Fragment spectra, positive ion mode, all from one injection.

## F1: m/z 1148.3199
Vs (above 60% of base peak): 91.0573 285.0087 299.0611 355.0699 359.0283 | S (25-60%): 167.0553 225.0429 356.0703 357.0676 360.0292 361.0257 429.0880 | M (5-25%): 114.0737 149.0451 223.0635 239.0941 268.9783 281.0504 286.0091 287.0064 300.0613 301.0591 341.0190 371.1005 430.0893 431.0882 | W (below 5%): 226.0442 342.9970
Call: Reads as siloxane background ion. RT 11.1 min.

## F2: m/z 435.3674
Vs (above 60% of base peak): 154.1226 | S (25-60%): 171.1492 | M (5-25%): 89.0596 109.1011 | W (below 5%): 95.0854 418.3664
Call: Low-mass fragments fit 171.1492 C9H19N2O+, 154.1226 C9H16NO+, 109.1011 C8H13+, 89.0596 C4H9O2+. No confident formula. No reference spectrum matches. RT 11.3 min.

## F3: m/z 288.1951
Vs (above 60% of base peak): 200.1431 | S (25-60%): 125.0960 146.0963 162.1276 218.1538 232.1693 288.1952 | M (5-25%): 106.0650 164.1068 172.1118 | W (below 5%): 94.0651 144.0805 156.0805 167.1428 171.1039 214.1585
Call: Low-mass fragments fit 172.1118 C12H14N+, 164.1068 C10H14NO+, 162.1276 C11H16N+, 146.0963 C10H12N+, 125.0960 C8H13O+, 106.0650 C7H8N+. No confident formula. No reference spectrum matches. RT 9.8 min.

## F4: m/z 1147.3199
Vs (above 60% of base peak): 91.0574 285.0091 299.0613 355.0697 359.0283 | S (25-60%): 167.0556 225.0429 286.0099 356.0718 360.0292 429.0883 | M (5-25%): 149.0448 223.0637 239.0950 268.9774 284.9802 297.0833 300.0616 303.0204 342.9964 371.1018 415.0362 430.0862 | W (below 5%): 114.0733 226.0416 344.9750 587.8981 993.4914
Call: Reads as siloxane background ion. RT 12.9 min.

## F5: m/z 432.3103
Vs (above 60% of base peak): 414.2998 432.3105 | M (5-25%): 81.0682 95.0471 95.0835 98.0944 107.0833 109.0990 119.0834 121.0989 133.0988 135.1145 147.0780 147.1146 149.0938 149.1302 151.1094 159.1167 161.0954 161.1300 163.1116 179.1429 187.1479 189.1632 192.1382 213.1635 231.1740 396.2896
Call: Low-mass fragments fit 163.1116 C11H15O+, 159.1167 C12H15+. No confident formula. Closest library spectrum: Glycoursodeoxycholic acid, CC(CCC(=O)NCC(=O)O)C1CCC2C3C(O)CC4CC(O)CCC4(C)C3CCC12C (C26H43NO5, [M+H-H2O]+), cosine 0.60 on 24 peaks; too weak to name it. RT 11.2 min.

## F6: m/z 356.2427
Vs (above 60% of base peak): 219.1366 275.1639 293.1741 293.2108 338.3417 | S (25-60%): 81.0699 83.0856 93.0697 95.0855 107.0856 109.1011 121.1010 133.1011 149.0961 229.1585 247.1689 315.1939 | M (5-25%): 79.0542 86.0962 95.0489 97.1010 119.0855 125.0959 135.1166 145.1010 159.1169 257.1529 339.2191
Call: Low-mass fragments fit 149.0961 C10H13O+, 135.1166 C10H15+, 125.0959 C8H13O+, 121.1010 C9H13+, 119.0855 C9H11+, 109.1011 C8H13+, 107.0856 C8H11+, 97.1010 C7H13+, 95.0855 C7H11+, 95.0489 C6H7O+, 93.0697 C7H9+, 86.0962 C5H12N+, 83.0856 C6H11+, 81.0699 C6H9+, 79.0542 C6H7+. No confident formula. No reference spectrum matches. RT 10.2 min.

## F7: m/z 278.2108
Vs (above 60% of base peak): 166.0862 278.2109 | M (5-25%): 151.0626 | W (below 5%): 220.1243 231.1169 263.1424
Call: Low-mass fragments fit 166.0862 C9H12NO2+. No confident formula. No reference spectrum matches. RT 11.1 min.

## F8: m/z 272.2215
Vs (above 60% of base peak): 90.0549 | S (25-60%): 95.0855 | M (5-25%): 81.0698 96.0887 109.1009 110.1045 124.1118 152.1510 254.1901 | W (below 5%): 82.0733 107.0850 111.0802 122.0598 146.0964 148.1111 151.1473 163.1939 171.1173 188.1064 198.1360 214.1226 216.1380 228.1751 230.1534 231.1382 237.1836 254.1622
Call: Low-mass fragments fit 124.1118 C8H14N+, 109.1009 C8H13+, 95.0855 C7H11+, 90.0549 C3H8NO2+, 81.0698 C6H9+. No confident formula. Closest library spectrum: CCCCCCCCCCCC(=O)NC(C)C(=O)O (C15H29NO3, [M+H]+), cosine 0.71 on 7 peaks; too weak to name it. RT 10.2 min.

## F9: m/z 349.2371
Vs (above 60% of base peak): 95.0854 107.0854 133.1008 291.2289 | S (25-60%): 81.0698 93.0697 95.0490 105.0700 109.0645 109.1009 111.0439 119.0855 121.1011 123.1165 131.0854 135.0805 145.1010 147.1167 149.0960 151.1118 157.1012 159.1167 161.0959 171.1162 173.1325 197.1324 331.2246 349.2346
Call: Low-mass fragments fit 173.1325 C13H17+, 159.1167 C12H15+, 157.1012 C12H13+, 151.1118 C10H15O+, 149.0960 C10H13O+, 147.1167 C11H15+, 135.0805 C9H11O+, 131.0854 C10H11+, 123.1165 C9H15+, 121.1011 C9H13+, 119.0855 C9H11+, 111.0439 C6H7O2+, 109.1009 C8H13+, 109.0645 C7H9O+, 107.0854 C8H11+, 105.0700 C8H9+, 95.0854 C7H11+, 95.0490 C6H7O+, 93.0697 C7H9+, 81.0698 C6H9+. No confident formula. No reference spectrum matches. RT 10.4 min.

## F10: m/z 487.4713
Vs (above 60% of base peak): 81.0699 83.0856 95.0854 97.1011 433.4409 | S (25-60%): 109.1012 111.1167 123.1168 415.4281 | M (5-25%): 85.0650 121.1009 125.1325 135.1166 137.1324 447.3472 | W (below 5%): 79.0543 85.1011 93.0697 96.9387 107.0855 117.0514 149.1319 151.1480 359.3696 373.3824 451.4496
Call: Low-mass fragments fit 137.1324 C10H17+, 135.1166 C10H15+, 125.1325 C9H17+, 123.1168 C9H15+, 121.1009 C9H13+, 111.1167 C8H15+, 109.1012 C8H13+, 97.1011 C7H13+, 95.0854 C7H11+, 85.0650 C5H9O+, 83.0856 C6H11+, 81.0699 C6H9+. No confident formula. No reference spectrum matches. RT 12.7 min.

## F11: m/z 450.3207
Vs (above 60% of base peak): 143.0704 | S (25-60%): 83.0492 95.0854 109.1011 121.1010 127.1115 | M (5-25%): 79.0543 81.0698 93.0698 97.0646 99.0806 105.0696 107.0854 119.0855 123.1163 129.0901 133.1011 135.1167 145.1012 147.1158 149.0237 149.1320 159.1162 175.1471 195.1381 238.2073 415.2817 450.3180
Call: Low-mass fragments fit 159.1162 C12H15+, 149.1320 C11H17+, 143.0704 C7H11O3+, 135.1167 C10H15+, 127.1115 C8H15O+, 123.1163 C9H15+, 121.1010 C9H13+, 119.0855 C9H11+, 109.1011 C8H13+, 107.0854 C8H11+, 105.0696 C8H9+, 99.0806 C6H11O+, 97.0646 C6H9O+, 95.0854 C7H11+, 93.0698 C7H9+, 83.0492 C5H7O+, 81.0698 C6H9+, 79.0543 C6H7+. No confident formula. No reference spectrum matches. RT 11.0 min.

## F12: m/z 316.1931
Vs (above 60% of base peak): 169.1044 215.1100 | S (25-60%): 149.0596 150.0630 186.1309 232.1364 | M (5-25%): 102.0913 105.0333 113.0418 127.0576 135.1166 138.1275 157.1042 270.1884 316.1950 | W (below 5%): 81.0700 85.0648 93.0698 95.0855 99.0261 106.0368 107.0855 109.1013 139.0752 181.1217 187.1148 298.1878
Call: Low-mass fragments fit 138.1275 C9H16N+, 135.1166 C10H15+, 102.0913 C5H12NO+. No confident formula. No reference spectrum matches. RT 9.9 min.

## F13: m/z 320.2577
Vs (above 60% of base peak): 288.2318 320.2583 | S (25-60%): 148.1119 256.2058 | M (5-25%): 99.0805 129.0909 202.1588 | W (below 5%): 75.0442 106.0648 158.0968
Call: Low-mass fragments fit 148.1119 C10H14N+, 129.0909 C7H13O2+, 99.0805 C6H11O+. No confident formula. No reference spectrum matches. RT 11.8 min.

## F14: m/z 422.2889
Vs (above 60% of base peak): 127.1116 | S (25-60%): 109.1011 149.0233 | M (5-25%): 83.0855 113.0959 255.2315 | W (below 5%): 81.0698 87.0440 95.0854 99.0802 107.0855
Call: Low-mass fragments fit 127.1116 C8H15O+, 113.0959 C7H13O+, 109.1011 C8H13+, 83.0855 C6H11+. No confident formula. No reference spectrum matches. RT 11.0 min.

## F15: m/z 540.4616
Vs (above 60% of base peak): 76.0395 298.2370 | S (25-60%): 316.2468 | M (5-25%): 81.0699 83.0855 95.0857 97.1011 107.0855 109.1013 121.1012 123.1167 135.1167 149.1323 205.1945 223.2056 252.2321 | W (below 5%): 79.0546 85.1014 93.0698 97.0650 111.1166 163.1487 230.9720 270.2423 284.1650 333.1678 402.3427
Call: Low-mass fragments fit 149.1323 C11H17+, 135.1167 C10H15+, 123.1167 C9H15+, 121.1012 C9H13+, 109.1013 C8H13+, 107.0855 C8H11+, 97.1011 C7H13+, 95.0857 C7H11+, 83.0855 C6H11+, 81.0699 C6H9+, 76.0395 C2H6NO2+. No confident formula. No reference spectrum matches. RT 11.7 min.
